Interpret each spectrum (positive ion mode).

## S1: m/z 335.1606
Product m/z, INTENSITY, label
123.055, 23, C6H7N2O+
163.148, 32, C12H19+
191.143, 22, C13H19O+
273.116, 23, 
277.116, 26, 
291.132, 28, 
305.113, 100, C15H17N2O5+ loss of C2H6
305.150, 42, C16H21N2O4+ loss of CH2O
319.128, 74, C16H19N2O5+ loss of CH4
319.165, 37, 
Assignment: Best ion formula, uncertain: C17H23N2O5+. A better scan would help confirm this. (p = 0.85). RT = 207 s

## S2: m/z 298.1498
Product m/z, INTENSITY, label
103.039, 15, C4H7O3+
103.076, 17, C5H11O2+
117.055, 100, C5H9O3+
161.082, 5, C7H13O4+
223.118, 8, C9H19O6+ loss of C2H5NO2
235.118, 4, 
248.092, 7, 
280.119, 8, 
280.191, 5, 
281.124, 3, 
Assignment: Tentatively COC(=O)COCCOCCOCCOCC(=O)O (C11H20O8, [M+NH4]+). (p = 0.55). RT = 207 s.
Possible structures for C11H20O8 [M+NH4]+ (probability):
0.55 COC(=O)COCCOCCOCCOCC(=O)O
0.45 none of these

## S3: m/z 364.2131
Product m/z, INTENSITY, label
97.065, 4, C6H9O+
101.060, 8, C5H9O2+
163.112, 4, C11H15O+
181.123, 5, C11H17O2+
311.113, 3, 
332.187, 17, C19H26NO4+ loss of CH4O
346.131, 4, 
346.205, 3, 
347.124, 3, 
364.213, 100, C20H30NO5+ precursor
Assignment: Ion C20H30NO5+, likely [M+H]+ of C20H29NO5; structure open. (p = 0.70). RT = 208 s

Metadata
Source given for the study: environmental samples
Acquired on: Q Exactive
Run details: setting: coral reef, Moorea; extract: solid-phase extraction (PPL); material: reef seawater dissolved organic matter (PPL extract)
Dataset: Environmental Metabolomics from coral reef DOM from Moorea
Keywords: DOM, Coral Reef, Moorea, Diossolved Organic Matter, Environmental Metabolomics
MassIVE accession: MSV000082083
